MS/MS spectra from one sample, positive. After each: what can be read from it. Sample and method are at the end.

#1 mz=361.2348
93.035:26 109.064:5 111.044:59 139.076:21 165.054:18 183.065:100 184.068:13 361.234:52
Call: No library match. Ranked ion formulas (unconfirmed): C22H33O4+, score 0.16. Fragments with one fitting formula: 111.044 C6H7O2+. Eluted at 121 s.

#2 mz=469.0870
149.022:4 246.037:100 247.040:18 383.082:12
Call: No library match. Ranked ion formulas (unconfirmed): C22H17N2O10+, score 0.17. Eluted at 128 s.

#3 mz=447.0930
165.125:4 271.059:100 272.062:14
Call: Best ion formula, uncertain: C21H19O11+. A better scan would help confirm this. Estimated probability 0.76. Eluted at 201 s.
Chance of each structure for C21H18O11 [M+H]+: baicalin, O=C(O)C1OC(Oc2cc3oc(-c4ccccc4)cc(=O)c3c(O)c2O)C(O)C(O)C1O: 0.20 | apigenin-7-O-glucuronide, O=C(O)C1OC(Oc2cc(O)c3c(=O)cc(-c4ccc(O)cc4)oc3c2)C(O)C(O)C1O: 0.03 | something else: 0.77
Peaks: 271.059: C15H11O5+

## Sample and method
Source: Homo sapiens
MS platform: maXis
Study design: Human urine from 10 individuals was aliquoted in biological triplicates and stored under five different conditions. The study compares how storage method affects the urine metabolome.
Treatment: storage in fridge for 24 hours
Material: urine
Project: Urine Storage Study 5.16.22
Tags: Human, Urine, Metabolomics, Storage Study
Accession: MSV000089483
